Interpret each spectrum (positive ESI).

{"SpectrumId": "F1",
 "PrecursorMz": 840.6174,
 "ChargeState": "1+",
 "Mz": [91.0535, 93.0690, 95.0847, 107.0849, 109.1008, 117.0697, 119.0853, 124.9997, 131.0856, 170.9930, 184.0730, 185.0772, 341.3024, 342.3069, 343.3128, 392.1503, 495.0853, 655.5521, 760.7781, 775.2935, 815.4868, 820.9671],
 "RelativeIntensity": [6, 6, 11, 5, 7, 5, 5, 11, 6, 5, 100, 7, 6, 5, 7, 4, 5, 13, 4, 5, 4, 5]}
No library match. No confident formula. By mass alone: 131.0856 C10H11+, 117.0697 C9H9+, 109.1008 C8H13+, 107.0849 C8H11+, 95.0847 C7H11+, 91.0535 C7H7+. Eluted at 52.5 min.

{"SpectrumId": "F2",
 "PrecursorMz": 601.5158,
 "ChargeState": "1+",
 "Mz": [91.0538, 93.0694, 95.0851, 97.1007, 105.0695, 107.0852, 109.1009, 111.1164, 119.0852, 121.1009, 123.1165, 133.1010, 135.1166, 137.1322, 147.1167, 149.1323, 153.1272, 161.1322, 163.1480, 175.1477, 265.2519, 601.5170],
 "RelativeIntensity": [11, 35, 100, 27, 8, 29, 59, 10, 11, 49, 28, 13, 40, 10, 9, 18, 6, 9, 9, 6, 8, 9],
 "label": ["C7H7+", "C7H9+", "C7H11+", "C7H13+", "C8H9+", "C8H11+", "C8H13+", "C8H15+", "C9H11+", "C9H13+", "C9H15+", "C10H13+", "C10H15+", "C10H17+", "C11H15+", "C11H17+", "C10H17O+", "C12H17+", "C12H19+", "C13H19+", "C18H33O+", "C39H69O4+ (precursor)"]}
Likely formula C39H70O5 ([M+H-H2O]+, ion C39H69O4+). Estimated probability 0.83. Eluted at 54.4 min.

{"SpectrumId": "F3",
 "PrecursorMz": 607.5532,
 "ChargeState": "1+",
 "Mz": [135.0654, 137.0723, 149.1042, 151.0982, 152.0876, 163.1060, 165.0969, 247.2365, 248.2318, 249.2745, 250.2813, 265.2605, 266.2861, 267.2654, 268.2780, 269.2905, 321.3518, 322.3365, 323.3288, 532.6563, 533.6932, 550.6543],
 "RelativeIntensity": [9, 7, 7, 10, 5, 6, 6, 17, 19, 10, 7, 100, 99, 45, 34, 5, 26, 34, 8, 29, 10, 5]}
Ion formula probably C39H73O4+. The selected precursor is its M+2 isotope peak. Eluted at 52.8 min.

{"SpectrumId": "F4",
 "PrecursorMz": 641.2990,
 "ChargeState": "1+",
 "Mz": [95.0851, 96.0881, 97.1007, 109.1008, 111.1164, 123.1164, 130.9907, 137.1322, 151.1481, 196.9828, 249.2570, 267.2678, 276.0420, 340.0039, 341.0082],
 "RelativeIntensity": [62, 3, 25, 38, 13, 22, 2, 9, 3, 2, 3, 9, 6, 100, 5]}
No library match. No confident formula. By mass alone: 137.1322 C10H17+, 123.1164 C9H15+, 111.1164 C8H15+, 109.1008 C8H13+, 97.1007 C7H13+, 95.0851 C7H11+. Eluted at 52.9 min.

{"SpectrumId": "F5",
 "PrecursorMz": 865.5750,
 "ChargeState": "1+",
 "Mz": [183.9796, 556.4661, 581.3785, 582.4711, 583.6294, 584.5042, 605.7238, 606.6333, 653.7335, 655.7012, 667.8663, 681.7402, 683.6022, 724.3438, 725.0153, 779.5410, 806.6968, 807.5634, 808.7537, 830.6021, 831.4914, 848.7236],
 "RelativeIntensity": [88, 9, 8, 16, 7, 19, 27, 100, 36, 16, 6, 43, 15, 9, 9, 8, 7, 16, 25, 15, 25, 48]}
Ion formula probably C45H86O13P+. Another ion of the same compound would help confirm this. Some main peaks are unassigned, so the spectrum may be mixed. Eluted at 52.8 min.

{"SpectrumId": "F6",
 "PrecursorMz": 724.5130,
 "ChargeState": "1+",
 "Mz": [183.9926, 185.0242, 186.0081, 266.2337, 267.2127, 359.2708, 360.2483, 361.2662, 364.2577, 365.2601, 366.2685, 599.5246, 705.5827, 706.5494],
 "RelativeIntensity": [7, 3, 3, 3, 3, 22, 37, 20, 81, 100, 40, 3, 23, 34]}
Ion formula probably C41H73NO7P+. The selected precursor is its M+2 isotope peak. Estimated probability 0.66. Eluted at 53.2 min.

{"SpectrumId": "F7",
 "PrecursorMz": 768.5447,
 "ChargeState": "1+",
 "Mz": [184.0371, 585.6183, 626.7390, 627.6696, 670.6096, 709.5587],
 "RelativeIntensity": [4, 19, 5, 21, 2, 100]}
Ion formula probably C41H80NNaO8P+. A better scan would help confirm this. Eluted at 53.7 min.

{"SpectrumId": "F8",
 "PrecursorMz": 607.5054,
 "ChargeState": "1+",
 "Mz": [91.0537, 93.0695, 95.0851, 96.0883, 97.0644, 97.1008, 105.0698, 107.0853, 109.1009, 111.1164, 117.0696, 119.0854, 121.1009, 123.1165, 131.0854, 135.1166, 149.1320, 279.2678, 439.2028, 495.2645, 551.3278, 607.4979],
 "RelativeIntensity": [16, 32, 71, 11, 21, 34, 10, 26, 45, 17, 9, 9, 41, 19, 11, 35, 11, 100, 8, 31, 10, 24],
 "label": ["C7H7+", "C7H9+", "C7H11+", "", "C6H9O+", "C7H13+", "C8H9+", "C8H11+", "C8H13+", "C8H15+", "C9H9+", "C9H11+", "C9H13+", "C9H15+", "C10H11+", "C10H15+", "C11H17+", "C19H35O+", "", "", "", ""]}
Ion formula probably C41H67O3+. Eluted at 54.7 min.

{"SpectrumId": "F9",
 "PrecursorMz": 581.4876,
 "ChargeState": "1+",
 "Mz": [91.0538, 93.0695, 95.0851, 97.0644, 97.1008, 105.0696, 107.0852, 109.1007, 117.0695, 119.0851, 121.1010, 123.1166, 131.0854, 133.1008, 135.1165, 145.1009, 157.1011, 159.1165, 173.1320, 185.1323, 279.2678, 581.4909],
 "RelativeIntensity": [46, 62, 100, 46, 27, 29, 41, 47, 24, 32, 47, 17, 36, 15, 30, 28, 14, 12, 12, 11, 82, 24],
 "label": ["C7H7+", "C7H9+", "C7H11+", "C6H9O+", "C7H13+", "C8H9+", "C8H11+", "C8H13+", "C9H9+", "C9H11+", "C9H13+", "C9H15+", "C10H11+", "C10H13+", "C10H15+", "C11H13+", "C12H13+", "C12H15+", "C13H17+", "C14H17+", "C19H35O+", "C39H65O3+ (precursor)"]}
Ion formula probably C39H65O3+. Eluted at 53.2 min.

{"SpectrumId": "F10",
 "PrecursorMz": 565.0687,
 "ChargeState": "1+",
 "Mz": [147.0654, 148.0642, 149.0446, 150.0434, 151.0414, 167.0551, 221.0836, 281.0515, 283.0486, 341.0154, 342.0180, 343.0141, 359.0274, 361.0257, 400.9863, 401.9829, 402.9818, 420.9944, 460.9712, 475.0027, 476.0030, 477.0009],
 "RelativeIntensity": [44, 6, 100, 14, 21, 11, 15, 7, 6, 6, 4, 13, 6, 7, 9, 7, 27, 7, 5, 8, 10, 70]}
Likely siloxane background ion. Estimated probability 0.95. Eluted at 54.0 min.

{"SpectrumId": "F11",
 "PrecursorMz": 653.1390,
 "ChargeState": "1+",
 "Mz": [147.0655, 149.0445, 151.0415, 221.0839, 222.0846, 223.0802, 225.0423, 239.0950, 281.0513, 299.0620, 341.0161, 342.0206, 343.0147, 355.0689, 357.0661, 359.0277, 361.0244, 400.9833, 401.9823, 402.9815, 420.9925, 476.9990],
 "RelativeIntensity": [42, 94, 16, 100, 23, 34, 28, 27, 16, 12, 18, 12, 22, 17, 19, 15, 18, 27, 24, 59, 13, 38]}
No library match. No confident formula. Eluted at 54.0 min.

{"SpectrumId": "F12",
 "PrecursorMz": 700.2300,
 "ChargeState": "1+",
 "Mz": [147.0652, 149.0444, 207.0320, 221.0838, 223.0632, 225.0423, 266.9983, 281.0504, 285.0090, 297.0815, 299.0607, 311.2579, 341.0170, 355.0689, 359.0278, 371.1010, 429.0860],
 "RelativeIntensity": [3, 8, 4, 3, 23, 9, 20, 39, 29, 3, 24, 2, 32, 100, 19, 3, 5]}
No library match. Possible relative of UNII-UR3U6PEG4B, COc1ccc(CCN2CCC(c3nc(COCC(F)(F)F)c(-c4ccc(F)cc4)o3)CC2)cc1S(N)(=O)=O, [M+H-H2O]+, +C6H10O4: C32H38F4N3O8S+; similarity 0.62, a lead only. No confident formula. By mass alone: 149.0444 C5H9O5+. Eluted at 54.9 min.

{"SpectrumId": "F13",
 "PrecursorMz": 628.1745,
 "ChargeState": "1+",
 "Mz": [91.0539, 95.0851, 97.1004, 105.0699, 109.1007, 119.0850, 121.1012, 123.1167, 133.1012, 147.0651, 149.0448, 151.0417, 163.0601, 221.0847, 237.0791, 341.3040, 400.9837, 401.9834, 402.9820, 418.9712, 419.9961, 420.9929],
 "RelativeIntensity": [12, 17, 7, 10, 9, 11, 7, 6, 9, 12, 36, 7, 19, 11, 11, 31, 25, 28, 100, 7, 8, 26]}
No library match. No confident formula. By mass alone: 147.0651 C6H11O4+, 133.1012 C10H13+, 123.1167 C9H15+, 121.1012 C9H13+, 119.0850 C9H11+, 109.1007 C8H13+, 105.0699 C8H9+, 97.1004 C7H13+, 95.0851 C7H11+, 91.0539 C7H7+. Eluted at 53.6 min.

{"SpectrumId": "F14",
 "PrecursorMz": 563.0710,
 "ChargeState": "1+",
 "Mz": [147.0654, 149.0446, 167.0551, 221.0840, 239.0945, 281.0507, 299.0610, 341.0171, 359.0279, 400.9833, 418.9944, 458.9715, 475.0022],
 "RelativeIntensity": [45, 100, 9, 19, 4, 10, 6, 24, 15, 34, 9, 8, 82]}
Likely siloxane background ion. Estimated probability 0.95. Eluted at 53.9 min.

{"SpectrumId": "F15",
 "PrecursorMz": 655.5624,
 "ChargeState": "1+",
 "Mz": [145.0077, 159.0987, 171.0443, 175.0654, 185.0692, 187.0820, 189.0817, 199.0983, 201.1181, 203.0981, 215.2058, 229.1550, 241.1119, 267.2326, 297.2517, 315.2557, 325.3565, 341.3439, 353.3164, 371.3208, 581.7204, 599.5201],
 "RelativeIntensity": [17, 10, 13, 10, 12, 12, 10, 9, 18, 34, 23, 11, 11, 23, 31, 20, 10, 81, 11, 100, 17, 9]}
Ion formula C43H75O4+; adduct and structure open. A better scan would help confirm this. Eluted at 52.7 min.

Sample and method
Organism: Homo sapiens
Instrument: LTQ Orbitrap Velos
Run details: treatment: mock infection; time: 24 hours; method: lipidomics, positive mode; material: Calu-3 2B4 cells
Study: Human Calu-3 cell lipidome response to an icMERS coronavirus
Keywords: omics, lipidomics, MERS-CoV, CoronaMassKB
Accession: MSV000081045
